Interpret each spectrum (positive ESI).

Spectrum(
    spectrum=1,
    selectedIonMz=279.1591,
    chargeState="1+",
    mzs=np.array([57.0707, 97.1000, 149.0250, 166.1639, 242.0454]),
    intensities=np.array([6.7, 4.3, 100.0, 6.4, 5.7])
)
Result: Ion C16H23O4+, likely [M+H]+ of C16H22O4; structure open. Class: Benzene and substituted derivatives. Retention 1306 s.
Chance of each structure for C16H22O4 [M+H]+: Dibutyl phthalate, CCCCOC(=O)c1ccccc1C(=O)OCCCC 0.30 | Diisobutyl phthalate, CC(C)COC(=O)c1ccccc1C(=O)OCC(C)C 0.18 | MEHP, CCCCC(CC)COC(=O)c1ccccc1C(=O)O 0.07 | Octyl hydrogen phthalate, CCCCCCCCOC(=O)c1ccccc1C(=O)O 0.04 | not listed 0.41
Annotated peaks: 57.0707 = C4H9+ | 149.0250 = C8H5O3+

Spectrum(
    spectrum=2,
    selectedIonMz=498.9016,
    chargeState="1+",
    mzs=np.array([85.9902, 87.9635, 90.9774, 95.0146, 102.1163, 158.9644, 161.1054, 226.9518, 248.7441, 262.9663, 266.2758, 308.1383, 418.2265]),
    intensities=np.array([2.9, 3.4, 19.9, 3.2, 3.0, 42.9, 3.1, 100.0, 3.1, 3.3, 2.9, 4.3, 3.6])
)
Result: Likely salt cluster ion: C7H3O10F6Na6+. Retention 1440 s.

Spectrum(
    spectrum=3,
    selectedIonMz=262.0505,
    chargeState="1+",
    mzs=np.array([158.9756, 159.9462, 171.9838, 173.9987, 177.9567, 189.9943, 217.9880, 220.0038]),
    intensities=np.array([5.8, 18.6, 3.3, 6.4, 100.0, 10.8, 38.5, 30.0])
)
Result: Likely inorganic or metal-containing ion. Retention 1435 s.

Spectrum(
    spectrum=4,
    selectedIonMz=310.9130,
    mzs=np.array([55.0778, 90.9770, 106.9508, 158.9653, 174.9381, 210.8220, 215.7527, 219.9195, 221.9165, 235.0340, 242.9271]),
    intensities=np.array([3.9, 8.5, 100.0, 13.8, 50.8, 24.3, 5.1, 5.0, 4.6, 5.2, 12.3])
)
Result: Likely inorganic or metal-containing ion. Retention 1440 s.

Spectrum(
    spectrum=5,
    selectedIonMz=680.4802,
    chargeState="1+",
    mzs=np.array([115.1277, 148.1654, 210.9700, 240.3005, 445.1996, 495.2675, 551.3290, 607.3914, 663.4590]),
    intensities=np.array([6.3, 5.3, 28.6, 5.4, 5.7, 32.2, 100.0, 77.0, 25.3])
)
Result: Best ion formula, uncertain: C42H67NO4P+. This spectrum alone may not be enough to confirm it. Retention 1274 s.

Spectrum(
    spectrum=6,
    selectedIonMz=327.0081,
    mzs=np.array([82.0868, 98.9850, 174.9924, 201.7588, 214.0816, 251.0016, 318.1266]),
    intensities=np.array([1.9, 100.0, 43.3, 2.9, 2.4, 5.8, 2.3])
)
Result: Best ion formula, uncertain: C9H19Cl3O4P+. This spectrum alone may not be enough to confirm it. Retention 1398 s.

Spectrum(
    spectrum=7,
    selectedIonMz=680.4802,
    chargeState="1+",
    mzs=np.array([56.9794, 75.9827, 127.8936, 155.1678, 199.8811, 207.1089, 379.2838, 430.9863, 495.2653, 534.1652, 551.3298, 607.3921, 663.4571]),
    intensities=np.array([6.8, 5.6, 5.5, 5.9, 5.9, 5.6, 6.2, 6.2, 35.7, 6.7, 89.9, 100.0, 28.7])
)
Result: Best ion formula, uncertain: C42H67NO4P+. This spectrum alone may not be enough to confirm it. Retention 1418 s.

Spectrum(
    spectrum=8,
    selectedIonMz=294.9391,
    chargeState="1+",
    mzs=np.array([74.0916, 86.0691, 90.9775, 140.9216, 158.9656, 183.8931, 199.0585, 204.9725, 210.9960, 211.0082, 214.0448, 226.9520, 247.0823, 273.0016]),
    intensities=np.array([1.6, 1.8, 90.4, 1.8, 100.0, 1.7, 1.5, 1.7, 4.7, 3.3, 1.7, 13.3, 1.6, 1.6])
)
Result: Likely inorganic or metal-containing ion. Retention 1439 s.

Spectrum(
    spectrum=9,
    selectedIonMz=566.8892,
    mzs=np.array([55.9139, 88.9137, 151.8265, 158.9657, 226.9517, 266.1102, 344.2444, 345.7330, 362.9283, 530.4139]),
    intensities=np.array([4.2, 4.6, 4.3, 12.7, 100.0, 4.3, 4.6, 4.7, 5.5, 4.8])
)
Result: Likely inorganic or metal-containing ion. Retention 1440 s.

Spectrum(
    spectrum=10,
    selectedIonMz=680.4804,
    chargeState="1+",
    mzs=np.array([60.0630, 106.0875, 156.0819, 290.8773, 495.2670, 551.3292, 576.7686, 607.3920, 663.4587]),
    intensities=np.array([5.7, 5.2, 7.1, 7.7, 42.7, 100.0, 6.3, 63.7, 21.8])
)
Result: Best ion formula, uncertain: C42H67NO4P+. This spectrum alone may not be enough to confirm it. Retention 1325 s.

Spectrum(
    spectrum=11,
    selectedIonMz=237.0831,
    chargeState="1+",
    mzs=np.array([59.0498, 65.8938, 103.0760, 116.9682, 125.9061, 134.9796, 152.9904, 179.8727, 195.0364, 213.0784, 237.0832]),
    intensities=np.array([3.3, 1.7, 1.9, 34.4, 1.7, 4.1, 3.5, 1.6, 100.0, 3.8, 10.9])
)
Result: Likely calcium adduct ion: CaC8H21O3S+. Retention 1262 s.

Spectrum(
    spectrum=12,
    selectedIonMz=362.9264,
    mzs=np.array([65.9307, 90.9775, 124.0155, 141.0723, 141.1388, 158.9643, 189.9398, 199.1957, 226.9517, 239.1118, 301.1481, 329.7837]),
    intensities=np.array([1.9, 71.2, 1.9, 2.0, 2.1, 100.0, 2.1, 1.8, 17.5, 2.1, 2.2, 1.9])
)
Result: Likely salt cluster ion: C5H5O10Na6+. Retention 1439 s.

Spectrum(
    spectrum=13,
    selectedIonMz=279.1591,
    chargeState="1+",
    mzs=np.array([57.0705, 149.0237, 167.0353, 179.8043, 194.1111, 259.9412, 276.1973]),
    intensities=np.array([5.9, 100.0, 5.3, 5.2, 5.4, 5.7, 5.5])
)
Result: Best ion formula, uncertain: C16H23O4+. This spectrum alone may not be enough to confirm it. Retention 1416 s.
Chance of each structure for C16H22O4 [M+H]+: Dibutyl phthalate, CCCCOC(=O)c1ccccc1C(=O)OCCCC 0.30 | Diisobutyl phthalate, CC(C)COC(=O)c1ccccc1C(=O)OCC(C)C 0.04 | not listed 0.66
Annotated peaks: 57.0705 = C4H9+ | 149.0237 = C8H5O3+ | 167.0353 = C8H7O4+

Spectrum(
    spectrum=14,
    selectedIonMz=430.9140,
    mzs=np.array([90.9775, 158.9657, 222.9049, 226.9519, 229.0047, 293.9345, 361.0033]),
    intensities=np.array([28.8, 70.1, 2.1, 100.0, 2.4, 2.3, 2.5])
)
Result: Likely inorganic or metal-containing ion. Retention 1439 s.

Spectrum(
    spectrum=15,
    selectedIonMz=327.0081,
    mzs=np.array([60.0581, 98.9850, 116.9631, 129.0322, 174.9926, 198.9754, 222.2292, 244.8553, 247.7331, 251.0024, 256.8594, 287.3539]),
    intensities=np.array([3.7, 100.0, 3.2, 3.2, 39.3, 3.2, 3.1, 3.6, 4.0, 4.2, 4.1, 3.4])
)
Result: Best ion formula, uncertain: C9H19Cl3O4P+. This spectrum alone may not be enough to confirm it. Retention 1281 s.

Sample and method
Sample origin: Komagataella phaffii
Instrument: Q Exactive HF
Method: reverse phase C18 (HSS T3), positive mode, Q Exactive HF
Extract: lipid extract
Project: Komagataella phaffii lipids RP 27min
Accession: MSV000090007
